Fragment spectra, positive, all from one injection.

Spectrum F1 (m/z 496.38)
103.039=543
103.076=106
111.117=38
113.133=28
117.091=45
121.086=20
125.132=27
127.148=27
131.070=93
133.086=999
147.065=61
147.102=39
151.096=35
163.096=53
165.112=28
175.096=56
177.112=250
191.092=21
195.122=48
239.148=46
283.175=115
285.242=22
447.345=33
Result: Fragments with one fitting formula: 133.086 C6H13O3+, 131.070 C6H11O3+, 103.076 C5H11O2+, 103.039 C4H7O3+. Commonly read as 133.086 (polyethylene glycol unit), though other structures fit. RT = 369 s

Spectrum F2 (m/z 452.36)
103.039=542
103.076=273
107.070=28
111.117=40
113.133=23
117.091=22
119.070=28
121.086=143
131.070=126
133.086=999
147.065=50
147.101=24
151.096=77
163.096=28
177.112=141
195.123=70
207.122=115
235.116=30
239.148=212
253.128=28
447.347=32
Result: Fragments with one fitting formula: 151.096 C6H15O4+, 147.065 C6H11O4+, 133.086 C6H13O3+, 131.070 C6H11O3+, 103.076 C5H11O2+, 103.039 C4H7O3+. Commonly read as 133.086 (polyethylene glycol unit), though other structures fit. RT = 374 s

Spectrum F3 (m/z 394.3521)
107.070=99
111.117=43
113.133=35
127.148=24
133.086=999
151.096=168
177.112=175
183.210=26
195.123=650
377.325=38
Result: Fragments with one fitting formula: 151.096 C6H15O4+, 133.086 C6H13O3+, 107.070 C4H11O3+. Commonly read as 133.086 (polyethylene glycol unit), though other structures fit. RT = 367 s

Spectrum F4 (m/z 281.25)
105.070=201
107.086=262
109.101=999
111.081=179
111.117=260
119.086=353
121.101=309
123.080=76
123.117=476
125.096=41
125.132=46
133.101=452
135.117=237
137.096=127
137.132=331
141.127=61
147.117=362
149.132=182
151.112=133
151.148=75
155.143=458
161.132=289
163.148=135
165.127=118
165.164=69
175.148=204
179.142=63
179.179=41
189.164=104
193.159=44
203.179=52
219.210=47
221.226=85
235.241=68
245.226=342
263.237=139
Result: Not annotated. RT = 364 s

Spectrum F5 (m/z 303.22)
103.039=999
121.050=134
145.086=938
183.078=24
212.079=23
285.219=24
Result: Fragments with one fitting formula: 103.039 C4H7O3+. RT = 367 s

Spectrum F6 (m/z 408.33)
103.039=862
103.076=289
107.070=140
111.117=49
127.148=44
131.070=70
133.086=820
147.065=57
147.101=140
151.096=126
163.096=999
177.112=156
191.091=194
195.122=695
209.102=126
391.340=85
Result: Fragments with one fitting formula: 133.086 C6H13O3+, 131.070 C6H11O3+, 107.070 C4H11O3+, 103.076 C5H11O2+, 103.039 C4H7O3+. Commonly read as 133.086 (polyethylene glycol unit), though other structures fit. RT = 369 s

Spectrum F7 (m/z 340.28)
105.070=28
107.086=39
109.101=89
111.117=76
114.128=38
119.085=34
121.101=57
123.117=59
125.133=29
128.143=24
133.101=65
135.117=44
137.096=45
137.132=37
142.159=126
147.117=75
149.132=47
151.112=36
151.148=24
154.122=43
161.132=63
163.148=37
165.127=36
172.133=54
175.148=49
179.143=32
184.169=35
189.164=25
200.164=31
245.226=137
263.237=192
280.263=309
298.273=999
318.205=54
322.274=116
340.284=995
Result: Fragments with one fitting formula: 133.101 C10H13+, 123.117 C9H15+, 111.117 C8H15+, 109.101 C8H13+. RT = 364 s

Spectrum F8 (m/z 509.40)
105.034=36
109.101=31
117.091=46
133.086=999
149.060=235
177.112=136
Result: Fragments with one fitting formula: 133.086 C6H13O3+. Commonly read as 133.086 (polyethylene glycol unit), though other structures fit. RT = 374 s

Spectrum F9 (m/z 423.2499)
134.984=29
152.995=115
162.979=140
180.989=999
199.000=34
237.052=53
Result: Not annotated. RT = 365 s

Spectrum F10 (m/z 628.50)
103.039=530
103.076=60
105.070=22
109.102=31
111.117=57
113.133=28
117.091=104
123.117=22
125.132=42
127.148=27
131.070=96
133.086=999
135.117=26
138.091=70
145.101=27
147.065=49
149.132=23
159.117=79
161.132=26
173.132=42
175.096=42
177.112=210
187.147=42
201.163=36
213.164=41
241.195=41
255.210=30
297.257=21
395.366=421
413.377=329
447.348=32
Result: Fragments with one fitting formula: 159.117 C12H15+, 138.091 C8H12NO+, 133.086 C6H13O3+, 131.070 C6H11O3+, 117.091 C6H13O2+, 111.117 C8H15+, 103.076 C5H11O2+, 103.039 C4H7O3+. Commonly read as 133.086 (polyethylene glycol unit), though other structures fit. RT = 372 s

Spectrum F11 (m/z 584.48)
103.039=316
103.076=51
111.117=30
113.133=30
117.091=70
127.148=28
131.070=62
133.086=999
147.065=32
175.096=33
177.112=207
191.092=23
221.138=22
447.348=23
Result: Fragments with one fitting formula: 133.086 C6H13O3+, 131.070 C6H11O3+, 117.091 C6H13O2+, 103.076 C5H11O2+, 103.039 C4H7O3+. Commonly read as 133.086 (polyethylene glycol unit), though other structures fit. RT = 370 s

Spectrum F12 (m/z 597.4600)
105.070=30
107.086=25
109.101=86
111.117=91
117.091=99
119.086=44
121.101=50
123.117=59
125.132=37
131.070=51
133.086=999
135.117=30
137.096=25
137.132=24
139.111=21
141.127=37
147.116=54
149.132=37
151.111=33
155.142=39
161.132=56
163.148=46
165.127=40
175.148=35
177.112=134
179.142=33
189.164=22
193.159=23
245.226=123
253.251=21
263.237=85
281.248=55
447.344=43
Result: Fragments with one fitting formula: 161.132 C12H17+, 147.116 C11H15+, 133.086 C6H13O3+, 131.070 C6H11O3+, 123.117 C9H15+, 117.091 C6H13O2+, 111.117 C8H15+, 109.101 C8H13+. Commonly read as 133.086 (polyethylene glycol unit), though other structures fit. RT = 368 s

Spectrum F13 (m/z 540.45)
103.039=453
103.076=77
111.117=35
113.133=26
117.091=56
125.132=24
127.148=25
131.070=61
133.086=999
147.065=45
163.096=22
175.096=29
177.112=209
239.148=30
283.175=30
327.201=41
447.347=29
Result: Fragments with one fitting formula: 133.086 C6H13O3+, 131.070 C6H11O3+, 117.091 C6H13O2+, 103.076 C5H11O2+, 103.039 C4H7O3+. Commonly read as 133.086 (polyethylene glycol unit), though other structures fit. RT = 369 s

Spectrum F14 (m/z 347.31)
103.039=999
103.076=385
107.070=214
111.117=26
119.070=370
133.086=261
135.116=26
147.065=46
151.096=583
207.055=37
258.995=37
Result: Fragments with one fitting formula: 133.086 C6H13O3+, 119.070 C5H11O3+, 107.070 C4H11O3+, 103.076 C5H11O2+, 103.039 C4H7O3+. Commonly read as 133.086 (polyethylene glycol unit), though other structures fit. RT = 373 s

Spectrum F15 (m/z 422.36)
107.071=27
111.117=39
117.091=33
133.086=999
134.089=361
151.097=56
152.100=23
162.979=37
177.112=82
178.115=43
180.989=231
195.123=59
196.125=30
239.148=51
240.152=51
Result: Fragments with one fitting formula: 151.097 C6H15O4+, 133.086 C6H13O3+. Commonly read as 133.086 (polyethylene glycol unit), though other structures fit. RT = 367 s

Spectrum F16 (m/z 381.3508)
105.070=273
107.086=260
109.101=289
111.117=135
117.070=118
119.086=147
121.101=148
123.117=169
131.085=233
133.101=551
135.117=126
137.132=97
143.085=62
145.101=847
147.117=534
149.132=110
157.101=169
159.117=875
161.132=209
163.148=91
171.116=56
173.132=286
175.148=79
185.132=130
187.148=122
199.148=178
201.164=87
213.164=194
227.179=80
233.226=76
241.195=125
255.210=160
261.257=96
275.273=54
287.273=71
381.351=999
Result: Fragments with one fitting formula: 173.132 C13H17+, 171.116 C13H15+, 163.148 C12H19+, 161.132 C12H17+, 159.117 C12H15+, 157.101 C12H13+, 149.132 C11H17+, 147.117 C11H15+, 145.101 C11H13+, 143.085 C11H11+, 137.132 C10H17+, 135.117 C10H15+, 133.101 C10H13+, 131.085 C10H11+, 123.117 C9H15+, 119.086 C9H11+, 117.070 C9H9+, 111.117 C8H15+, 109.101 C8H13+, 107.086 C8H11+, 105.070 C8H9+. RT = 372 s

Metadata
Listed for the study as a whole: Homo sapiens, Felis catus
Acquired on: qExactive
Sample: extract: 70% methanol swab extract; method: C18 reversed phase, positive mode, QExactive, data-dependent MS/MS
Study: Fermentation Festival Samples GNPS
Tags: Fermentation
MassIVE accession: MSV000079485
